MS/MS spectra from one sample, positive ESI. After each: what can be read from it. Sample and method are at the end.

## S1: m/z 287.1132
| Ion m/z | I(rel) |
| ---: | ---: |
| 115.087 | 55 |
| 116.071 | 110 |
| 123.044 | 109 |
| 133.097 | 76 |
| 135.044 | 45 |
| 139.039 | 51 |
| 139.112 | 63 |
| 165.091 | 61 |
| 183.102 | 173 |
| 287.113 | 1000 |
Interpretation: Low-mass fragments fit 139.112 C9H15O+, 139.039 C7H7O3+, 133.097 C5H13N2O2+, 123.044 C7H7O2+, 116.071 C5H10NO2+, 115.087 C5H11N2O+. RT 1.4 min.

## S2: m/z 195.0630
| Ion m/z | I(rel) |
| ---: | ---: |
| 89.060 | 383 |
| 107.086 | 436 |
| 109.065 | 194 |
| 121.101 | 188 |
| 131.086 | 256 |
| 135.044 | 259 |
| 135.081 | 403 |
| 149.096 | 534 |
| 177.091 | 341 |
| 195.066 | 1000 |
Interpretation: Low-mass fragments fit 109.065 C7H9O+, 89.060 C4H9O2+. Often a marker: 89.060 (polyethylene glycol unit); isomers are possible. RT 1.5 min.

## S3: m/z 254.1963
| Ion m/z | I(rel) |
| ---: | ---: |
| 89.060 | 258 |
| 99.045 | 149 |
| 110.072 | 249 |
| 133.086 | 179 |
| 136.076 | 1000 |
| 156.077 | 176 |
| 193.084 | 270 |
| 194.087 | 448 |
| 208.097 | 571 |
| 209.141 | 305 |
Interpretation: Ion formula probably C11H28NO5+. This scan alone may not settle the call. Much of the strong signal is not assigned to this ion. RT 1.4 min.

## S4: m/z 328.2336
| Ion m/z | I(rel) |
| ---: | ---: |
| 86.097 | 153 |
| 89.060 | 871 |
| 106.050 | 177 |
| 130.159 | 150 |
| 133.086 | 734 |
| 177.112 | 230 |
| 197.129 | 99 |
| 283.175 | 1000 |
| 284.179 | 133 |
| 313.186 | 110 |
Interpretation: Ion C14H34NO7+, likely [M+NH4]+ of C14H30O7; structure open. Class: Organooxygen compounds. This scan alone may not settle the call. RT 1.4 min.
Structure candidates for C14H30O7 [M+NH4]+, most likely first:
  CCOCCOCCOCCOCCOCCOCCO: 0.27
  CCC(O)COCCOCCOCCOCCOCCO: 0.03
  none of these: 0.70
Peak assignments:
  m/z 283.175 C12H27O7+ loss of C2H7N
  m/z 177.112 C8H17O4+
  m/z 133.086 C6H13O3+
  m/z 89.060 C4H9O2+

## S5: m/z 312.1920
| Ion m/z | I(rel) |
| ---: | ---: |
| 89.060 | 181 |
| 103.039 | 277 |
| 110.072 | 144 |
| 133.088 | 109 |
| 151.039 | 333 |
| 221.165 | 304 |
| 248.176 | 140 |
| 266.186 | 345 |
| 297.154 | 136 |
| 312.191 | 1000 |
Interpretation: Ion C15H26N3O4+, likely [M+H]+ of C15H25N3O4; structure open. Class: Carboxylic acids and derivatives. RT 1.6 min.
Peak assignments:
  m/z 312.191 C15H26N3O4+ (precursor)
  m/z 266.186 C14H24N3O2+ loss of CH2O2
  m/z 248.176 C14H22N3O+ loss of CH2O2 + H2O
  m/z 221.165 C13H21N2O+ loss of C2H5NO3
  m/z 151.039 C8H7O3+
  m/z 110.072 C5H8N3+
  m/z 103.039 C4H7O3+

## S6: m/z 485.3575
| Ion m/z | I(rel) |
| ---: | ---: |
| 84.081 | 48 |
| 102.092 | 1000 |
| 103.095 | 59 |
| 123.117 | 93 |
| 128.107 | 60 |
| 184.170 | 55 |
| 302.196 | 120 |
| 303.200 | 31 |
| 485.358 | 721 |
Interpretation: [M+H]+ of C26H48N2O6, probably CC1(C)CC(OC(=O)CCC(=O)OC2CC(C)(C)N(CCO)C(C)(C)C2)CC(C)(C)N1CCO. Class: Piperidines. RT 1.5 min.
Structure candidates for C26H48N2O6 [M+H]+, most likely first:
  CC1(C)CC(OC(=O)CCC(=O)OC2CC(C)(C)N(CCO)C(C)(C)C2)CC(C)(C)N1CCO: 0.72
  CCON1C(C)(C)CC(OC(=O)CCC(=O)OC2CC(C)(C)N(OCC)C(C)(C)C2)CC1(C)C: 0.04
  none of these: 0.24
Peak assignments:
  m/z 485.358 C26H49N2O6+ (precursor)
  m/z 302.196 C15H28NO5+
  m/z 184.170 C11H22NO+
  m/z 128.107 C7H14NO+
  m/z 123.117 C9H15+
  m/z 102.092 C5H12NO+
  m/z 84.081 C5H10N+ tetrahydropyridinium (piperidine type)

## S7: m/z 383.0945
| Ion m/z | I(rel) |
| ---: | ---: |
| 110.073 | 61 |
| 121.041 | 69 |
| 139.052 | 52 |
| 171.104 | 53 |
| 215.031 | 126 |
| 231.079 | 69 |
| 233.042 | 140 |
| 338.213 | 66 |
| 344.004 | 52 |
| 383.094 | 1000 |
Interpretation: Not annotated. RT 1.7 min.

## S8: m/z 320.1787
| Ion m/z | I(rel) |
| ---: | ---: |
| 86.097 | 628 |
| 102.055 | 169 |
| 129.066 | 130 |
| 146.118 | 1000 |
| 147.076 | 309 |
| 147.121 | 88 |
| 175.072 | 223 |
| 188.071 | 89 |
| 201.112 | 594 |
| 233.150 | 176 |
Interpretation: Low-mass fragments fit 146.118 C7H16NO2+, 102.055 C4H8NO2+, 86.097 C5H12N+. Often a marker: 86.097 (leucine or isoleucine immonium); isomers are possible. RT 1.8 min.

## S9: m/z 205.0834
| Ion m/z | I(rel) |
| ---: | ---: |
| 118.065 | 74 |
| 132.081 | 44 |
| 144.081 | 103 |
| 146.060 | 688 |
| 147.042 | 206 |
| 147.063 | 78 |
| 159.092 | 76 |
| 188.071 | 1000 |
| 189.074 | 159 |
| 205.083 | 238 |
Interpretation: Ion formula probably C10H14NaO3+. Much of the strong signal is not assigned to this ion. RT 1.4 min.

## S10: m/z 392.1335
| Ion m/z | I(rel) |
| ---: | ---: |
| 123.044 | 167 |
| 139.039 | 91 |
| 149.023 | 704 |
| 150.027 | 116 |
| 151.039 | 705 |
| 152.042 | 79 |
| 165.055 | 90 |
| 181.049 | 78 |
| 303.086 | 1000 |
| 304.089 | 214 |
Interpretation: Ion C19H22NO8+, likely [M+NH4]+ of C19H18O8; structure open. RT 1.6 min.
Peak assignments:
  m/z 303.086 C16H15O6+ loss of C3H7NO2
  m/z 181.049 C9H9O4+
  m/z 165.055 C9H9O3+
  m/z 151.039 C8H7O3+
  m/z 149.023 C8H5O3+
  m/z 139.039 C7H7O3+
  m/z 123.044 C7H7O2+

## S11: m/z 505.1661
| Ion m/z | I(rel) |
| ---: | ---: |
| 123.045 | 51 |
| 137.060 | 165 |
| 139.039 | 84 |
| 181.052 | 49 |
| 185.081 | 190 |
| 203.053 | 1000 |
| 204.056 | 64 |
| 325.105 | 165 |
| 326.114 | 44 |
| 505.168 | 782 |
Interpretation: [M+Na]+ of C23H30O11; a weak lead is Hovetrichoside A, COc1cc(C(CO)C(OC2OC(CO)C(O)C(O)C2O)c2ccc(O)c(OC)c2)ccc1O or something close to it. Class: Stilbenes. RT 1.8 min.
Structure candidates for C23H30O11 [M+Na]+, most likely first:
  Hovetrichoside A, COc1cc(C(CO)C(OC2OC(CO)C(O)C(O)C2O)c2ccc(O)c(OC)c2)ccc1O: 0.61
  none of these: 0.39
Peak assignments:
  m/z 505.168 C23H30NaO11+ (precursor)
  m/z 325.105 C17H18NaO5+
  m/z 203.053 C6H12NaO6+
  m/z 185.081 C9H13O4+
  m/z 139.039 C7H7O3+
  m/z 137.060 C8H9O2+

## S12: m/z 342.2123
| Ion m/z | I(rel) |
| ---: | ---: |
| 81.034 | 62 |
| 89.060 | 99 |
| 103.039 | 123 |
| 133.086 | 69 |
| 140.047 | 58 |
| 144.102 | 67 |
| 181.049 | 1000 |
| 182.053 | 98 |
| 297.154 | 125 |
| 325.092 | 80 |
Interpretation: Ion formula probably C14H32NO8+. RT 1.7 min.
Peak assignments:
  m/z 297.154 C12H25O8+ loss of C2H7N
  m/z 181.049 C9H9O4+
  m/z 133.086 C6H13O3+
  m/z 103.039 C4H7O3+
  m/z 89.060 C4H9O2+
  m/z 81.034 C5H5O+

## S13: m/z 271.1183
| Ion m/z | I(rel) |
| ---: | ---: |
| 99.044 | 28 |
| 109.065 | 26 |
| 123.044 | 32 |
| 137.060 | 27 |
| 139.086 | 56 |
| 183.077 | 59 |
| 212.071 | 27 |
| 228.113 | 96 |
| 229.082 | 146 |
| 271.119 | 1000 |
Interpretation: Precursor loses HNCO to 228.113, C6H10O5 to 109.065. Low-mass fragments fit 123.044 C7H7O2+, 109.065 C7H9O+, 99.044 C5H7O2+. RT 1.6 min.

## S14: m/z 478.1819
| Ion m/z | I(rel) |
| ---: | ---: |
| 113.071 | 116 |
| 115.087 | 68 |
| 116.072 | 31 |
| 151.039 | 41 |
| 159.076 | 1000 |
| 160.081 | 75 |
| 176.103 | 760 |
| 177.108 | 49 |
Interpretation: Low-mass fragments fit 159.076 C6H11N2O3+, 115.087 C5H11N2O+, 113.071 C5H9N2O+. RT 1.5 min.

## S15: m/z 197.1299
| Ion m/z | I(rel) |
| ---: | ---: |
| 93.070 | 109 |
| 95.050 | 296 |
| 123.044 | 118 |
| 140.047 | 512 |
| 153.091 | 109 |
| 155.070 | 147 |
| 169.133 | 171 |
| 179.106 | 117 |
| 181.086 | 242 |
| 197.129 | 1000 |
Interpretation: Ion formula probably C10H17N2O2+. RT 1.6 min.
Peak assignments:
  m/z 197.129 C10H17N2O2+ (precursor)
  m/z 169.133 C9H17N2O+ loss of CO
  m/z 153.091 C9H13O2+ loss of CH4N2
  m/z 123.044 C7H7O2+ loss of C3H10N2
  m/z 95.050 C6H7O+
  m/z 93.070 C7H9+

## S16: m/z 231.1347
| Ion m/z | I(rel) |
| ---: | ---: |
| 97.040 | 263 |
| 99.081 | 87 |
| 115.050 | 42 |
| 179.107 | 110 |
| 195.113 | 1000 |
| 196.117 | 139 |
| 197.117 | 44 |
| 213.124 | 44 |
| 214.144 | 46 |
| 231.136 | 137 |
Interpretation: Precursor loses 2 H2O to 195.113. Tentative formulas, best first: C10H19N2O4+, score 0.60. If right, neutral C10H18N2O4, [M+H]+. Under C10H19N2O4+: fragments: 213.124 C10H17N2O3+, 195.113 C10H15N2O2+, 115.050 C4H7N2O2+, 99.081 C6H11O+, 97.040 C4H5N2O+. RT 1.6 min.

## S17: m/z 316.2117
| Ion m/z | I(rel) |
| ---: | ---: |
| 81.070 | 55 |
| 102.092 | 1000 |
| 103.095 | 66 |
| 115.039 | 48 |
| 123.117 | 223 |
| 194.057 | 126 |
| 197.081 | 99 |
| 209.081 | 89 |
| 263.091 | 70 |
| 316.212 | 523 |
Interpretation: [M+H]+ of C16H29NO5; a weak lead is COC(=O)CCC(=O)OCCN1C(C)(C)CC(O)CC1(C)C or something close to it. This scan alone may not settle the call. RT 1.8 min.
Structure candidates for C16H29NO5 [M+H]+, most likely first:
  COC(=O)CCC(=O)OCCN1C(C)(C)CC(O)CC1(C)C: 0.29
  C=C(CC(=O)OC)OOCCN1C(C)(C)CC(O)CC1(C)C: 0.06
  COC(=O)CCC(=O)OCCN1C(C)(C)CCC(O)C1(C)C: 0.04
  COC(=O)CCC(=O)OC1CC(C)(C)N(CCO)C(C)(C)C1 (in silico): 0.03
  none of these: 0.58
Peak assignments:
  m/z 316.212 C16H30NO5+ (precursor)
  m/z 123.117 C9H15+
  m/z 115.039 C5H7O3+
  m/z 102.092 C5H12NO+
  m/z 81.070 C6H9+

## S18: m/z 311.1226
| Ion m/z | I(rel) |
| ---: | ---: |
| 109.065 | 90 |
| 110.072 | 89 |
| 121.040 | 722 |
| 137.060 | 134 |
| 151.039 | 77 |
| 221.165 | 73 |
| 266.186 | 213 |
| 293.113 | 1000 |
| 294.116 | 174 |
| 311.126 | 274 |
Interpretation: Precursor loses H2O to 293.113. Low-mass fragments fit 109.065 C7H9O+. RT 1.5 min.

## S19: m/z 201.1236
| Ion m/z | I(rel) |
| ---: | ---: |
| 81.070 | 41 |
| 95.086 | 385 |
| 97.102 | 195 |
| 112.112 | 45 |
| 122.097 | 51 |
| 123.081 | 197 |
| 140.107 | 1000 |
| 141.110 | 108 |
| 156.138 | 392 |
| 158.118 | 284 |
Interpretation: Ion formula probably C9H17N2O3+. This scan alone may not settle the call. RT 1.8 min.
Peak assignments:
  m/z 158.118 C8H16NO2+ loss of HNCO
  m/z 140.107 C8H14NO+ loss of CH3NO2
  m/z 122.097 C8H12N+ loss of CH5NO3
  m/z 112.112 C7H14N+ loss of C2H3NO3
  m/z 97.102 C7H13+
  m/z 95.086 C7H11+
  m/z 81.070 C6H9+

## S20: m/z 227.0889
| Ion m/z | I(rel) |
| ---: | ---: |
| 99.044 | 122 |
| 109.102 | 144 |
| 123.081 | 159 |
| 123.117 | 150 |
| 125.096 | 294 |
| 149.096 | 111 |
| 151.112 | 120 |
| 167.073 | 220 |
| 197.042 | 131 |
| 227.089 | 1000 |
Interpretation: Low-mass fragments fit 99.044 C5H7O2+. RT 1.6 min.

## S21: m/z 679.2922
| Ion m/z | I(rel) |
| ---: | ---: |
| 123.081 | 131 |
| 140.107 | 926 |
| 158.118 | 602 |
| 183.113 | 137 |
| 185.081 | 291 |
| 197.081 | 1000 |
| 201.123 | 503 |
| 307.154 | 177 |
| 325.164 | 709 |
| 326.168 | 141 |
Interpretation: Low-mass fragments fit 158.118 C8H16NO2+, 140.107 C8H14NO+. Tentative formulas, best first: C29H47N2O16+, score 0.33. RT 1.8 min.

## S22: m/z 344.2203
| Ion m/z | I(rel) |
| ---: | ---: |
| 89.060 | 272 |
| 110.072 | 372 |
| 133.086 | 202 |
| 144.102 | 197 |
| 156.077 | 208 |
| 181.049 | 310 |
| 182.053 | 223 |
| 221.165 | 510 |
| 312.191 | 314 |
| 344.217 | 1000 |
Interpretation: Low-mass fragments fit 144.102 C7H14NO2+, 133.086 C6H13O3+, 110.072 C5H8N3+, 89.060 C4H9O2+. Often a marker: 133.086 (polyethylene glycol unit), 110.072 (histidine immonium), 89.060 (polyethylene glycol unit); isomers are possible. RT 1.5 min.

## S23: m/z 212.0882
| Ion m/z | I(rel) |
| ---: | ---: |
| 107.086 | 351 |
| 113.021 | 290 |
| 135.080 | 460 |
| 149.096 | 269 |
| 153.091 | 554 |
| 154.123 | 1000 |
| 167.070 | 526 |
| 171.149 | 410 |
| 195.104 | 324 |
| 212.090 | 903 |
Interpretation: Ion formula probably C8H15NNaO4+. Much of the strong signal is not assigned to this ion. RT 1.6 min.

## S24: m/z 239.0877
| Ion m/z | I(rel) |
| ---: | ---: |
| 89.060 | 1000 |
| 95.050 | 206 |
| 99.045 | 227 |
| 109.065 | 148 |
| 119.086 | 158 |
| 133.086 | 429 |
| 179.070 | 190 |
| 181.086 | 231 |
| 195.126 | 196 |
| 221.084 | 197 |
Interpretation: Low-mass fragments fit 133.086 C6H13O3+, 109.065 C7H9O+, 95.050 C6H7O+, 89.060 C4H9O2+. Often a marker: 133.086 (polyethylene glycol unit), 89.060 (polyethylene glycol unit); isomers are possible. Tentative formulas, best first: C7H15N2O7+, score 0.16. RT 1.4 min.

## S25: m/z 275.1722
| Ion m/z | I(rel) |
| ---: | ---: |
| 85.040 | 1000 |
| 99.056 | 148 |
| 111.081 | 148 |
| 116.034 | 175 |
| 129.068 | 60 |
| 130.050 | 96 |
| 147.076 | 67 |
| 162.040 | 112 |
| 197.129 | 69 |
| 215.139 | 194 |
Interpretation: Low-mass fragments fit 147.076 C5H11N2O3+, 130.050 C5H8NO3+, 116.034 C4H6NO3+, 111.081 C7H11O+, 99.056 C4H7N2O+, 85.040 C3H5N2O+. RT 1.5 min.

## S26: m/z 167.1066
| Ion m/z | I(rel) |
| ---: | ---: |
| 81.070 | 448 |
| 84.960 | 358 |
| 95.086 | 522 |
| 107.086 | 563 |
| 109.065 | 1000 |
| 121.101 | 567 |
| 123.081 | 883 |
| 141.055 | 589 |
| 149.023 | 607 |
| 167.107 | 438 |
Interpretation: Precursor loses CH2O2 to 121.101, C2H4O2 to 107.086. Low-mass fragments fit 121.101 C9H13+, 109.065 C7H9O+, 107.086 C8H11+, 95.086 C7H11+, 81.070 C6H9+. RT 1.5 min.

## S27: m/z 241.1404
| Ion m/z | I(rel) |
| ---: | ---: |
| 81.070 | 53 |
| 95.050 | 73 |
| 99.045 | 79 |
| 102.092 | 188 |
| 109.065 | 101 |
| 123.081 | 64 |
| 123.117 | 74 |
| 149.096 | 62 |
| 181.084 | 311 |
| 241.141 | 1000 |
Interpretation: Ion formula probably C11H22NaO4+. This scan alone may not settle the call. RT 1.7 min.
Peak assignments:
  m/z 241.141 C11H22NaO4+ (precursor)
  m/z 181.084 C8H14NaO3+ loss of C3H8O
  m/z 149.096 C10H13O+ loss of CH9NaO3
  m/z 123.117 C9H15+
  m/z 109.065 C7H9O+
  m/z 99.045 C5H7O2+
  m/z 95.050 C6H7O+
  m/z 81.070 C6H9+

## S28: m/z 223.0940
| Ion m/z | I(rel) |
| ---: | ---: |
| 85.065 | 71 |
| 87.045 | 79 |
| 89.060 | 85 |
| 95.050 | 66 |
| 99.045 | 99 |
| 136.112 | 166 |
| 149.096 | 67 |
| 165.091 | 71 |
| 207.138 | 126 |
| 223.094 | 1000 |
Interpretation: Ion formula probably C10H16NaO4+. RT 1.7 min.
Peak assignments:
  m/z 223.094 C10H16NaO4+ (precursor)
  m/z 165.091 C10H13O2+ loss of H3NaO2
  m/z 149.096 C10H13O+ loss of H3NaO3
  m/z 99.045 C5H7O2+
  m/z 95.050 C6H7O+
  m/z 89.060 C4H9O2+
  m/z 87.045 C4H7O2+
  m/z 85.065 C5H9O+

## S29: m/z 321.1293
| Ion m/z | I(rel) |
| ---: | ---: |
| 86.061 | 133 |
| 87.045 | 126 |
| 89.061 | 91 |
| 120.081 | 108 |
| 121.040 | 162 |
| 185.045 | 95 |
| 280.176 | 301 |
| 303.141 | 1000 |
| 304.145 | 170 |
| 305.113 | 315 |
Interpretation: Low-mass fragments fit 120.081 C8H10N+, 87.045 C4H7O2+, 86.061 C4H8NO+. RT 1.5 min.

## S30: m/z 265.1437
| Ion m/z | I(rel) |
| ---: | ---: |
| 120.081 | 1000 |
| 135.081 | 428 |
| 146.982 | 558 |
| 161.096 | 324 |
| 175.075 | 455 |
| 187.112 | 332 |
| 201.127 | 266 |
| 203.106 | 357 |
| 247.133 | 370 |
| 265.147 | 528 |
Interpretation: Precursor loses H2O to 247.133, CH2O2 + H2O to 201.127. Low-mass fragments fit 135.081 C9H11O+, 120.081 C8H10N+. Often a marker: 120.081 (phenylalanine immonium); isomers are possible. RT 1.6 min.

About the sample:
Listed for the study as a whole: Homo sapiens, environmental samples
Instrument: Orbitrap (Q-Exactive)
Study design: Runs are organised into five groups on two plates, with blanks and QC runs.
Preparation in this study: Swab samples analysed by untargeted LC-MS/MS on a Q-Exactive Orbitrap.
Material: swab
MassIVE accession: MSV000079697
